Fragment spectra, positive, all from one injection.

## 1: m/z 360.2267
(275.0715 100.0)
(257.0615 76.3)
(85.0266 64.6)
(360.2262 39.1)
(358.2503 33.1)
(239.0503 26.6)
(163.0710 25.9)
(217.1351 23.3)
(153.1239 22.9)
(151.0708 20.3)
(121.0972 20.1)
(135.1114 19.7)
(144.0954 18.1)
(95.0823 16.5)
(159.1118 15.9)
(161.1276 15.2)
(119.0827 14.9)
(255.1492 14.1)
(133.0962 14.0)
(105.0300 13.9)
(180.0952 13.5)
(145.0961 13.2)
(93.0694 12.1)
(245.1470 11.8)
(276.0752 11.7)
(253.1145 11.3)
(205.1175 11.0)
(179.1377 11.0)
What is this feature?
Small ions: 145.0961 C6H13N2O2+, 135.1114 C5H15N2O2+. Formula: undetermined. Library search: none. tR 228 s.

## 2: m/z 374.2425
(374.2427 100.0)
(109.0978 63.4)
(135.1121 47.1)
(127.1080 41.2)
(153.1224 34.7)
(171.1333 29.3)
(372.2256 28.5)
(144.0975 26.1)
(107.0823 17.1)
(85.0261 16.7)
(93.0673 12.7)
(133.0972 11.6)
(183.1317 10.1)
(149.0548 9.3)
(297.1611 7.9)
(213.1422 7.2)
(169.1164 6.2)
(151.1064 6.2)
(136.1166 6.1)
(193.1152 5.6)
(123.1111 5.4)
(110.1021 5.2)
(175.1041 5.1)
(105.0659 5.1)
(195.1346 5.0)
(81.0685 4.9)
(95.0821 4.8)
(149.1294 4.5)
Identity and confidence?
Small ions: 151.1064 C5H15N2O3+. Formula: undetermined. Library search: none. tR 229 s.

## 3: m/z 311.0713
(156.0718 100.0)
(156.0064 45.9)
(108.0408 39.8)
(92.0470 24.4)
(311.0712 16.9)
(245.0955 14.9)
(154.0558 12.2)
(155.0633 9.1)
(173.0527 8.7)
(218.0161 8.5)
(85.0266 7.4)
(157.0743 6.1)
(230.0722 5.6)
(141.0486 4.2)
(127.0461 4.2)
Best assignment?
Ranked ion formulas (unconfirmed): C13H15N2O5S+ (91% of fragment height). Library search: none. tR 231 s.

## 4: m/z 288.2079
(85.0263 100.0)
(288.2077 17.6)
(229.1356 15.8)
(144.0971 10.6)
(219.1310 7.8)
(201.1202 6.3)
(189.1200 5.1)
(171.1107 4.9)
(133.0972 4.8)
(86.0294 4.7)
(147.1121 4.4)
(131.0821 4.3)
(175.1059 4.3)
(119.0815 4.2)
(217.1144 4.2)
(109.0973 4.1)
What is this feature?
Precursor loses C3H9N to 229.1356. Ranked ion formulas (unconfirmed): C17H26N3O+ (26% of fragment height). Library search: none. tR 231 s.

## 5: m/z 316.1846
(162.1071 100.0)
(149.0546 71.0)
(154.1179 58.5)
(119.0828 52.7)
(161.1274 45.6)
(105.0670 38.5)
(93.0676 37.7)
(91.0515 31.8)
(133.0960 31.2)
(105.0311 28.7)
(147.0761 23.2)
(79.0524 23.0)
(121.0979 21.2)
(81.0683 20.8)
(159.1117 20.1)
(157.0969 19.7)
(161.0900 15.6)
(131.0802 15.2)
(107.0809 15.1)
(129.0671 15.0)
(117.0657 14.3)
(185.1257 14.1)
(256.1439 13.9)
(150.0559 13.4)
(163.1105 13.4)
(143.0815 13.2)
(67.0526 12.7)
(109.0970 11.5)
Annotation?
Small ions: 133.0960 C5H13N2O2+, 131.0802 C5H11N2O2+. Formula: undetermined. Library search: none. tR 236 s.

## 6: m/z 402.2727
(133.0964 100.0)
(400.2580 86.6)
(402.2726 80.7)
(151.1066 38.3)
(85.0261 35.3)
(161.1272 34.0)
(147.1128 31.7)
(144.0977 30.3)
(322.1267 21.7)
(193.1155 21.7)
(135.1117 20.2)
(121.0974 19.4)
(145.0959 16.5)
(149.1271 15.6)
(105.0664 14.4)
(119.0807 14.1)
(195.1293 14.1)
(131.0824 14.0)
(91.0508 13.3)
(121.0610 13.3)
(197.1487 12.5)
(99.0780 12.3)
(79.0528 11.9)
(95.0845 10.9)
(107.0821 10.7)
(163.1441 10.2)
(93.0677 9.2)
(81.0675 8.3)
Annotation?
Small ions: 149.1271 C6H17N2O2+, 145.0959 C6H13N2O2+, 135.1117 C5H15N2O2+. Formula: undetermined. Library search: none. tR 241 s.

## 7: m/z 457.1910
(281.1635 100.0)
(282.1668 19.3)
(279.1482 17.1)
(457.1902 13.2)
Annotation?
Ranked ion formulas (unconfirmed): C23H29N4O4S+ (96% of fragment height). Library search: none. tR 242 s.

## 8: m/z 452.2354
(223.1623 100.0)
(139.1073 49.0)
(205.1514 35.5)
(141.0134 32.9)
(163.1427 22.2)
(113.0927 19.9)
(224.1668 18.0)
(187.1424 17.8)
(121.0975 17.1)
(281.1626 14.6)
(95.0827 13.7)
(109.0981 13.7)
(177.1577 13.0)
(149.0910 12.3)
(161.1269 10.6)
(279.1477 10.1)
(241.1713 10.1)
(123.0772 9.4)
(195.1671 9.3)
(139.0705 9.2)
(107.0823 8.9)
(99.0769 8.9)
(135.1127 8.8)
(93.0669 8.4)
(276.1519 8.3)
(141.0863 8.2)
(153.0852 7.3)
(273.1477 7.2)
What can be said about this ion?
Small ions: 163.1427 C7H19N2O2+, 149.0910 C5H13N2O3+. Formula: undetermined. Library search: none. tR 244 s.

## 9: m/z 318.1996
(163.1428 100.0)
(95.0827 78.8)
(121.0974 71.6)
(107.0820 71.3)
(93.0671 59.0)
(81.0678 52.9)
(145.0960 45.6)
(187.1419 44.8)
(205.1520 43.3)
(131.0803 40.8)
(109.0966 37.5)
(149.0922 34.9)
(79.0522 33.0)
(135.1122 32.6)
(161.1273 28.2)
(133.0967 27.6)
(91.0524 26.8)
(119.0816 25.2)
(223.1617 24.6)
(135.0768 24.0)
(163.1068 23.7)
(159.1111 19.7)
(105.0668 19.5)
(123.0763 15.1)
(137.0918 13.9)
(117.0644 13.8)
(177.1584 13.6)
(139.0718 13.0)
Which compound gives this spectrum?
Small ions: 163.1428 C7H19N2O2+, 145.0960 C6H13N2O2+, 131.0803 C5H11N2O2+, 117.0644 C4H9N2O2+. Formula: undetermined. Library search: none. tR 246 s.

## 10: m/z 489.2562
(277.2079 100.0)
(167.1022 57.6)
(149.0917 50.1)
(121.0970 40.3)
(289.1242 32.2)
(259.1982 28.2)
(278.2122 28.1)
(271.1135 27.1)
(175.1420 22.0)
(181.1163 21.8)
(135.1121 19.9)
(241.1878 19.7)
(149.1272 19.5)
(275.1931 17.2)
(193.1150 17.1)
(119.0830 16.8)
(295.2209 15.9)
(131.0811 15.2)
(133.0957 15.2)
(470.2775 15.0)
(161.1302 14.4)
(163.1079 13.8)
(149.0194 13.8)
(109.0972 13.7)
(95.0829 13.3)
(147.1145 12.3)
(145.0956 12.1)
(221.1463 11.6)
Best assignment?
Small ions: 149.1272 C6H17N2O2+, 145.0956 C6H13N2O2+, 133.0957 C5H13N2O2+. Formula: undetermined. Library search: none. tR 251 s.

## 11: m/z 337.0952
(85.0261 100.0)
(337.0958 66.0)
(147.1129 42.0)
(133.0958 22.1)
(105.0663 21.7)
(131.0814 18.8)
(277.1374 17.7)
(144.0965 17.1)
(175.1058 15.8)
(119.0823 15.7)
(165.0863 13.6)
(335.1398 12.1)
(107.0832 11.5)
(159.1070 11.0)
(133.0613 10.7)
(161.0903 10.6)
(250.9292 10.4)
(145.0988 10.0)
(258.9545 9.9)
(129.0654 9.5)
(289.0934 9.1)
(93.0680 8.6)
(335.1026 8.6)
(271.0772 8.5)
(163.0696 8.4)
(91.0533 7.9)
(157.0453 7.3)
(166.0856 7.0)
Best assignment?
Small ions: 161.0903 C6H13N2O3+, 133.0958 C5H13N2O2+. Formula: undetermined. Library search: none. tR 252 s.

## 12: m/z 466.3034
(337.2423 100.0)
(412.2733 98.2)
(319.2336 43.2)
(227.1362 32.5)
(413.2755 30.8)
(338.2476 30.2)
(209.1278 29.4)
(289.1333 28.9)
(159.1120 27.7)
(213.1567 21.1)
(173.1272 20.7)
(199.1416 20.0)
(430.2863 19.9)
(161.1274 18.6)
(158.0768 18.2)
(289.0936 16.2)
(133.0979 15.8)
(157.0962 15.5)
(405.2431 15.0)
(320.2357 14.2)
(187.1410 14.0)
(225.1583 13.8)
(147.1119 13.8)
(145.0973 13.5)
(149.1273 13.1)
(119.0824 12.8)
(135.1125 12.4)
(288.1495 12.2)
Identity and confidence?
Precursor loses 3 H2O to 412.2733. Small ions: 149.1273 C6H17N2O2+. Formula: undetermined. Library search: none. tR 252 s.

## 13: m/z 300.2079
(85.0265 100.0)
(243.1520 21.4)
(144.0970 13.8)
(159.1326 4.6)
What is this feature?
Ranked ion formulas (unconfirmed): C18H26N3O+ (49% of fragment height). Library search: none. tR 257 s.

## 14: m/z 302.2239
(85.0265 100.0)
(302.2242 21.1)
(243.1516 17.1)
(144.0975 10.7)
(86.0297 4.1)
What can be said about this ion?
Precursor loses C3H9N to 243.1516. Ranked ion formulas (unconfirmed): C18H28N3O+ (61% of fragment height). Top candidate: [M+H]+ of C18H27N3O. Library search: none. tR 258 s.

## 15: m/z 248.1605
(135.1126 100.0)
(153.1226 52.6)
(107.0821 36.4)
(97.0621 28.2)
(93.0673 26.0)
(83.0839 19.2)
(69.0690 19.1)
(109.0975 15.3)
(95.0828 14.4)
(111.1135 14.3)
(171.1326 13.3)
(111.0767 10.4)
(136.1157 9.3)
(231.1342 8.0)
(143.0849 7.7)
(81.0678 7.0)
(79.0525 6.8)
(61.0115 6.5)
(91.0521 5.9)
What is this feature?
Small ions: 83.0839 C6H11+, 69.0690 C5H9+. Formula: undetermined. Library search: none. tR 260 s.

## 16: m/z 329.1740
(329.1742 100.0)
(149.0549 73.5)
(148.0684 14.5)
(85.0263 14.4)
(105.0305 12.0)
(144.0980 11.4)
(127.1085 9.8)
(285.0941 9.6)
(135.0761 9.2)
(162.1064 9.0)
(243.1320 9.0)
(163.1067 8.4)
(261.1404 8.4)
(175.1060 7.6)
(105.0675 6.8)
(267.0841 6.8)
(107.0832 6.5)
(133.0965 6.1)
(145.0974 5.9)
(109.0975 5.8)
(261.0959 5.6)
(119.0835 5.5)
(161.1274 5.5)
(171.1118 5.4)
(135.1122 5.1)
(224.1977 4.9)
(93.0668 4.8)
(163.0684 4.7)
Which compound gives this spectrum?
Ion formula probably C20H25O4+. Much of the strong signal is not assigned to this ion. tR 262 s.

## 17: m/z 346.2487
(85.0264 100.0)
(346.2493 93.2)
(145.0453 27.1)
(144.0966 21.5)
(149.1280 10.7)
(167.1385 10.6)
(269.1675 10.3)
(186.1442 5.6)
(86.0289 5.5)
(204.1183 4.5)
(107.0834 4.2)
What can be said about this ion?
Ranked ion formulas (unconfirmed): C20H32N3O2+ (49% of fragment height). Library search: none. tR 265 s.

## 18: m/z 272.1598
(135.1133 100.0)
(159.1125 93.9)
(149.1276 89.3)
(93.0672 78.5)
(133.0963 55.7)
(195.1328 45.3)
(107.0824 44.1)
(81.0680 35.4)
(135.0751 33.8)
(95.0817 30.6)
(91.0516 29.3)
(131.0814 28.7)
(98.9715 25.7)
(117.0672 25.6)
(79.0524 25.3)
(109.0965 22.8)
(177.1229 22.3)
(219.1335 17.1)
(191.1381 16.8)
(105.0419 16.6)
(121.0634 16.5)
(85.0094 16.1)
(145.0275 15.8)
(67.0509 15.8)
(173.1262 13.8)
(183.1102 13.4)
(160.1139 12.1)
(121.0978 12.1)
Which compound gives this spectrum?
Ranked ion formulas (unconfirmed): C12H22N3O4+ (83% of fragment height). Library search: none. tR 265 s.

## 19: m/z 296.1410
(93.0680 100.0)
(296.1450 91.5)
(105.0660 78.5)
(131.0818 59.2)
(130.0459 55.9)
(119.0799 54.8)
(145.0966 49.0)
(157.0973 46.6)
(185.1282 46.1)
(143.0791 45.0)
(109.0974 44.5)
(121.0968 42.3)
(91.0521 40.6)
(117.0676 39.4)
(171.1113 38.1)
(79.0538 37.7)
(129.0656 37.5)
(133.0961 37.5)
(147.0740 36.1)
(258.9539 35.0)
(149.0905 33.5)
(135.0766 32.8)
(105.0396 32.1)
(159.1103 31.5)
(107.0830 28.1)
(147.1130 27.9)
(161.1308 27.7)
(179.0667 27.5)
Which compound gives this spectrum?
Small ions: 149.0905 C5H13N2O3+, 119.0799 C4H11N2O2+. Formula: undetermined. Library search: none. tR 265 s.

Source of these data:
Organism or sample type: Homo sapiens
Mass spectrometer: impact
Material: Urine
Method: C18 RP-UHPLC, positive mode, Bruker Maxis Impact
Clinical group: non-type 1 diabetes
Dataset: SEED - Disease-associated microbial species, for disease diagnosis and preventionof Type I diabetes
